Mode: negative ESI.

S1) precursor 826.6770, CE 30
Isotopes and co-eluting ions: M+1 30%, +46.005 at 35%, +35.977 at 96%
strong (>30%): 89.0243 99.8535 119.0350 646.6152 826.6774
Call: Mass differences fit C6H12O6 to 646.6152. Likely formula C48H93NO9 ([M-H]-, ion C48H92NO9-). Class: Sphingolipids. Estimated probability 0.72. Elutes at 18.0 min.

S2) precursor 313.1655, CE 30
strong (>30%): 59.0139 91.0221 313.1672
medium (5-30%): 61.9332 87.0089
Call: Best ion formula, uncertain: C16H25O6-. This scan alone may not settle the call. Estimated probability 0.79. The spectrum may be mixed. Elutes at 18.0 min.

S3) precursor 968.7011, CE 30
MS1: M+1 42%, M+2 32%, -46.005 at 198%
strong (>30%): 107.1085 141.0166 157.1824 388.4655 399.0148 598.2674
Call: Best ion formula, uncertain: C52H99NNaO13-. This ion alone may not settle the call. Elutes at 18.0 min.

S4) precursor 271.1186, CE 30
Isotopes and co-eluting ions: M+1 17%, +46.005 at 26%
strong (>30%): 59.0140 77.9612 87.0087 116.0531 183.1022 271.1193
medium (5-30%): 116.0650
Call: Best ion formula, uncertain: C13H19O6-. This scan alone may not settle the call. Estimated probability 0.86. Elutes at 17.9 min.

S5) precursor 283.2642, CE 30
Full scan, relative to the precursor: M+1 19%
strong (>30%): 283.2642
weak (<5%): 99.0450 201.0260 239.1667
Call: Best ion formula, uncertain: C18H35O2-. This scan alone may not settle the call. Elutes at 17.9 min.

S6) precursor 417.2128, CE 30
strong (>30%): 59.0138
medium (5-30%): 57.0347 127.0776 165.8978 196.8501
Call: Composition C20H33O9-; not identified further. This scan alone may not settle the call. Estimated probability 0.95. The spectrum may be mixed. Elutes at 18.0 min.

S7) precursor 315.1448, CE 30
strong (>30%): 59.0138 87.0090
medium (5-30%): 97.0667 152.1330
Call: Best ion formula, uncertain: C15H23O7-. Estimated probability 0.85. The spectrum may be mixed. Elutes at 18.0 min.

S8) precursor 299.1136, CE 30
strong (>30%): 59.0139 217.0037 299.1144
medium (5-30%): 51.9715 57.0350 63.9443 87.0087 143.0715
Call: Best ion formula, uncertain: C14H19O7-. This scan alone may not settle the call. Estimated probability 0.83. The spectrum may be mixed. Elutes at 18.0 min.

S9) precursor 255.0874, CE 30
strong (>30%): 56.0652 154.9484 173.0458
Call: Best ion formula, uncertain: C12H15O6-. This scan alone may not settle the call. The spectrum may be mixed. Elutes at 18.0 min.

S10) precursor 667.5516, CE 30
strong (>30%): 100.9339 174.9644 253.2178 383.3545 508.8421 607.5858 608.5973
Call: Best ion formula, uncertain: C40H75O7-. Some main peaks are unassigned, so the spectrum may be mixed. The spectrum may be mixed. Elutes at 18.0 min.

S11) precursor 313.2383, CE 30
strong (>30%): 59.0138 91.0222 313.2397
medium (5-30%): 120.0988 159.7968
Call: Best ion formula, uncertain: C18H33O4-. The spectrum may be mixed. Elutes at 18.0 min.

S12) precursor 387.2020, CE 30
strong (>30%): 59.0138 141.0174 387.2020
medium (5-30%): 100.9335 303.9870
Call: Best ion formula, uncertain: C19H31O8-. This scan alone may not settle the call. The spectrum may be mixed. Elutes at 18.0 min.

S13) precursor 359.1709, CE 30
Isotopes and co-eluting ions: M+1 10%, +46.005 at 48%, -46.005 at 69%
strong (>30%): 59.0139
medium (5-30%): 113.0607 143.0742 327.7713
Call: Assigned ions: 113.0607 C6H9O2-, 59.0139 C2H3O2-. Best ion formula, uncertain: C17H27O8-. Estimated probability 0.65. Elutes at 18.0 min.

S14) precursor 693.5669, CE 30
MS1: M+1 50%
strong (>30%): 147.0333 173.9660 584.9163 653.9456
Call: Reads as inorganic or metal-containing ion. Estimated probability 0.65. Elutes at 17.9 min.

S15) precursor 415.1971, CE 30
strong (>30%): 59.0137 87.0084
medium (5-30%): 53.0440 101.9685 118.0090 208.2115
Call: Composition C20H31O9-; not identified further. This scan alone may not settle the call. Estimated probability 0.94. The spectrum may be mixed. Elutes at 18.0 min.

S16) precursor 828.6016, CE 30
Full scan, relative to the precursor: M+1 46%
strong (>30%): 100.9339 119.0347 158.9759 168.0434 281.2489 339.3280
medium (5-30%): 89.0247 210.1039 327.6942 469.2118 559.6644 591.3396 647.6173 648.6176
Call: No formula scored well. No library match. Elutes at 18.0 min.

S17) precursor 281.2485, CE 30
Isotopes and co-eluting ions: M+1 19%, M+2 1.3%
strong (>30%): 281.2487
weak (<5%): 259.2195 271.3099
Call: Best ion formula, uncertain: C18H33O2-. This scan alone may not settle the call. Elutes at 17.9 min.

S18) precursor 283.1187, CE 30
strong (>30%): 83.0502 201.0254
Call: Best ion formula, uncertain: C14H19O6-. This scan alone may not settle the call. The spectrum may be mixed. Elutes at 18.0 min.

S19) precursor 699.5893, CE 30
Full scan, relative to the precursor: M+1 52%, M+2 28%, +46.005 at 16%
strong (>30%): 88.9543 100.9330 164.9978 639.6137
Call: Reads as inorganic or metal-containing ion. Estimated probability 0.65. Elutes at 18.0 min.

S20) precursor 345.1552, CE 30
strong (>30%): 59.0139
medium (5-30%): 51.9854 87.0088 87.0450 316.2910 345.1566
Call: Best ion formula, uncertain: C16H25O8-. Estimated probability 0.85. The spectrum may be mixed. Elutes at 18.0 min.

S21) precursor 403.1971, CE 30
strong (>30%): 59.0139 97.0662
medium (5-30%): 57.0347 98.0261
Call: Best ion formula, uncertain: C19H31O9-. Estimated probability 0.85. The spectrum may be mixed. Elutes at 18.0 min.

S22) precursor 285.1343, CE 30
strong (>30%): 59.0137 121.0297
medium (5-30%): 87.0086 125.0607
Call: Likely formula C14H22O6 ([M-H]-, ion C14H21O6-). Estimated probability 0.71. The spectrum may be mixed. Elutes at 18.0 min.

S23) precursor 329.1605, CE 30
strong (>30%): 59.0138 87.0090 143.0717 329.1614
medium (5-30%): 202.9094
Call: Best ion formula, uncertain: C16H25O7-. This scan alone may not settle the call. Estimated probability 0.90. The spectrum may be mixed. Elutes at 18.0 min.

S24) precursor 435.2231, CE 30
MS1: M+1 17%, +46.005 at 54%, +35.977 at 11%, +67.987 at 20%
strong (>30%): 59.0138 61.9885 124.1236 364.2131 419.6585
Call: Best ion formula, uncertain: C20H35O10-. Some main peaks are unassigned, so the spectrum may be mixed. Elutes at 18.0 min.

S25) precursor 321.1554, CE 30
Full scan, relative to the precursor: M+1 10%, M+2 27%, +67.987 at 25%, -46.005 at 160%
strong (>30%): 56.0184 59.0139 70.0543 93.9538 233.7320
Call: Composition C14H25O8-; not identified further. This scan alone may not settle the call. Some main peaks are unassigned, so the spectrum may be mixed. Elutes at 18.0 min.

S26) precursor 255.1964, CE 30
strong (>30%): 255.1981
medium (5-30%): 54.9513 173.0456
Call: Best ion formula, uncertain: C15H27O3-. This scan alone may not settle the call. The spectrum may be mixed. Elutes at 17.9 min.

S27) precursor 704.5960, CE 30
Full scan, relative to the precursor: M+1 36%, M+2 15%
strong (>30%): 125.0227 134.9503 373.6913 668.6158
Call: Composition C41H83ClNO5-; not identified further. This ion alone may not settle the call. Elutes at 18.0 min.

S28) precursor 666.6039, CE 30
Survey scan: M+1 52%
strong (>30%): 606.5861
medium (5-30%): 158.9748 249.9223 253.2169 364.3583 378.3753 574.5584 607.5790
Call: Composition C41H80NO5-; not identified further. This scan alone may not settle the call. Elutes at 18.0 min.

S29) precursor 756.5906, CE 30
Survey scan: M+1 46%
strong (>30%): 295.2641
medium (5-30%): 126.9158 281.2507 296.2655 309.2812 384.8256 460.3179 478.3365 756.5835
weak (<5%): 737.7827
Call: Likely the lipid PE O-38:2 (C43H84NO7P, [M-H]-). This scan alone may not settle the call. Estimated probability 0.83. Elutes at 18.0 min.

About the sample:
Organism: Caenorhabditis elegans
MS platform: Thermo Orbitrap ID-X Tribrid
Time: day 1 adult
Medium: NGM plates with OP50, 51 mM NaCl
Method: negative mode lipidomics, C18
Material: whole worms (day 1 adults)
Genotype: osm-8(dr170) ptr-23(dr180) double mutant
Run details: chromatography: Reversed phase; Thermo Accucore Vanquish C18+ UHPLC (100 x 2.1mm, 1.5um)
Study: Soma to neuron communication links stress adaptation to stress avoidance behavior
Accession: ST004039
